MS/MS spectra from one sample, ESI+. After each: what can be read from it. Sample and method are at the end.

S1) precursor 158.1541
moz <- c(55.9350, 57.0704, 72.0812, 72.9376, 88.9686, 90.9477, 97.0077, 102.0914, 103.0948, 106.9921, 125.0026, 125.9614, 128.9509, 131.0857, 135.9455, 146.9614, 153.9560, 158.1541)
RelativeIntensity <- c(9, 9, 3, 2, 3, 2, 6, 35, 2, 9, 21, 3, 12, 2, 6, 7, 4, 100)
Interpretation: C9H20NO+; most likely C9H19NO as [M+H]+. No structure assigned. tR 4.0 min.

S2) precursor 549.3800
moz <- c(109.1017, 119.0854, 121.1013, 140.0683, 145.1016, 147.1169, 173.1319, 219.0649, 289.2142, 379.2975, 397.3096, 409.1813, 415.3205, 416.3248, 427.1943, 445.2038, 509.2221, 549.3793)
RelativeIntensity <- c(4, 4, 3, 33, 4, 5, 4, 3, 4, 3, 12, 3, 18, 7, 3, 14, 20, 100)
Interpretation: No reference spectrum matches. No confident formula. Small ions: 147.1169 C11H15+, 145.1016 C11H13+, 121.1013 C9H13+, 119.0854 C9H11+, 109.1017 C8H13+. tR 4.1 min.

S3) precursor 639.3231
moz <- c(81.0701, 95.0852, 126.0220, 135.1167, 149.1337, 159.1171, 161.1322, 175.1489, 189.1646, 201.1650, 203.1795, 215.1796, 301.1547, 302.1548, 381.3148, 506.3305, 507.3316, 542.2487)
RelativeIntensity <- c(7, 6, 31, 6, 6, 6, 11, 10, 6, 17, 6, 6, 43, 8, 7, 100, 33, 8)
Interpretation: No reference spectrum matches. No confident formula. Small ions: 161.1322 C12H17+, 159.1171 C12H15+, 135.1167 C10H15+, 95.0852 C7H11+, 81.0701 C6H9+. tR 4.1 min.

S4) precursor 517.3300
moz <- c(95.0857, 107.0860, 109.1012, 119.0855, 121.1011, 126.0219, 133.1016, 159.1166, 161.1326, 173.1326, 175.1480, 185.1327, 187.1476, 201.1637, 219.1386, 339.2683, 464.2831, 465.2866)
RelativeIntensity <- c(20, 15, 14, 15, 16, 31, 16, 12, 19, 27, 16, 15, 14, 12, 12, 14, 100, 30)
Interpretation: C26H49N2O6S+; most likely C26H45NO6S as [M+NH4]+. No structure assigned. (p = 0.99). tR 4.1 min.
Assigned peaks: 95.0857: C7H11+; 107.0860: C8H11+; 109.1012: C8H13+; 119.0855: C9H11+; 121.1011: C9H13+; 126.0219: C2H8NO3S+; 133.1016: C10H13+; 159.1166: C12H15+; 161.1326: C12H17+; 173.1326: C13H17+; 175.1480: C13H19+; 185.1327: C14H17+; 187.1476: C14H19+; 201.1637: C15H21+; 219.1386: C14H19O2+; 339.2683: C24H35O+; 464.2831: C26H42NO4S+ loss of 2 H2O + NH3
Candidates for C26H45NO6S [M+NH4]+, with the chance of each: Taurodeoxycholic acid, CC(CCC(=O)NCCS(=O)(=O)O)C1CCC2C3CCC4CC(O)CCC4(C)C3CC(O)C12C (5%); CC(CCC(=O)NCCS(=O)(=O)O)C1CCC2C3C(O)CC4CCCCC4(C)C3CC(O)C12C (5%); CC(CCC(=O)C(CN)S(=O)(=O)O)C1CCC2C3C(O)CC4CCCCC4(C)C3CC(O)C12C (4%); CC(CCC=O)C1CCC2C3CCC4CC(O)(NCCS(=O)(=O)O)CCC4(C)C3CC(O)C12C (3%); other (83%)

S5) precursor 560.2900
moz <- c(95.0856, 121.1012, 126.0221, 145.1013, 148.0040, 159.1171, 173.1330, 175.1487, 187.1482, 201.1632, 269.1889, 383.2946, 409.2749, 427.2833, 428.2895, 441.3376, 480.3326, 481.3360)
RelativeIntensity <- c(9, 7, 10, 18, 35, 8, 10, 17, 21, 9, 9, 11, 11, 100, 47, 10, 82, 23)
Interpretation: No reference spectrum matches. No confident formula. Mass differences fit SO3 to 480.3326. Small ions: 173.1330 C13H17+, 159.1171 C12H15+, 145.1013 C11H13+, 121.1012 C9H13+, 95.0856 C7H11+. tR 4.0 min.

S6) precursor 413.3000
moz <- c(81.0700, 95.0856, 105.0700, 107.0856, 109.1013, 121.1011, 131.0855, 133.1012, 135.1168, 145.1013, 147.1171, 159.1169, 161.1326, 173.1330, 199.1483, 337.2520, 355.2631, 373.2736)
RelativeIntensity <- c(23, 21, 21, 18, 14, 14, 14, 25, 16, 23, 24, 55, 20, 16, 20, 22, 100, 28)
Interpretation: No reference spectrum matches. Tentative formulas, best first: C25H42NaO3+ (100% of fragment height). Small ions: 173.1330 C13H17+, 161.1326 C12H17+, 159.1169 C12H15+, 147.1171 C11H15+, 145.1013 C11H13+, 135.1168 C10H15+, 133.1012 C10H13+, 131.0855 C10H11+, 121.1011 C9H13+, 109.1013 C8H13+, 107.0856 C8H11+, 105.0700 C8H9+, 95.0856 C7H11+, 81.0700 C6H9+. tR 4.0 min.

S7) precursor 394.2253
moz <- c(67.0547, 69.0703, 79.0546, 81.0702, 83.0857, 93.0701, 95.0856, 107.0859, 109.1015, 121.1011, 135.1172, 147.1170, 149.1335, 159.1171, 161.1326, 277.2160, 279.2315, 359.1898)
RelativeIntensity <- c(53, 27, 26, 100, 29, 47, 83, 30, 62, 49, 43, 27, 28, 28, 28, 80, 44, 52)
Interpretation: C18H36NO6S+; most likely C18H32O6S as [M+NH4]+. No structure assigned. (p = 0.89). tR 4.0 min.
Assigned peaks: 67.0547: C5H7+; 69.0703: C5H9+; 79.0546: C6H7+; 81.0702: C6H9+; 83.0857: C6H11+; 93.0701: C7H9+; 95.0856: C7H11+; 107.0859: C8H11+; 109.1015: C8H13+; 121.1011: C9H13+; 135.1172: C10H15+; 147.1170: C11H15+; 149.1335: C11H17+; 159.1171: C12H15+; 161.1326: C12H17+; 359.1898: C18H31O5S+ loss of H2O + NH3

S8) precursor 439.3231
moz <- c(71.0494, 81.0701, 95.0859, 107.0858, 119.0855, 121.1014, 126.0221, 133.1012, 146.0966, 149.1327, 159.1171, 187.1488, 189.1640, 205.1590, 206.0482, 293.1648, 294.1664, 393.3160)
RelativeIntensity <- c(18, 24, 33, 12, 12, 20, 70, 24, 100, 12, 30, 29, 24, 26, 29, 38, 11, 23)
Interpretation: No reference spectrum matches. No confident formula. Mass differences fit CH2O2 to 393.3160. Small ions: 159.1171 C12H15+, 149.1327 C11H17+, 146.0966 C10H12N+, 133.1012 C10H13+, 121.1014 C9H13+, 119.0855 C9H11+, 107.0858 C8H11+, 95.0859 C7H11+, 81.0701 C6H9+. tR 4.1 min.

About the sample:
Organism: Mus musculus
Mass spectrometer: Q Exactive
Preparation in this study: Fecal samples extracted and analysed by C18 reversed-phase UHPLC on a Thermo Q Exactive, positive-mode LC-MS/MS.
Strain: C57BL/6N
Method: C18 RP UHPLC, Q Exactive, positive mode
Time: day 4 of sleep disruption
Latitude and longitude as deposited: 42.06 N, 87.67 W
Medium: high-fat diet
Material: feces
Treatment: sleep disruption
Study: ONR MouseStudy
MassIVE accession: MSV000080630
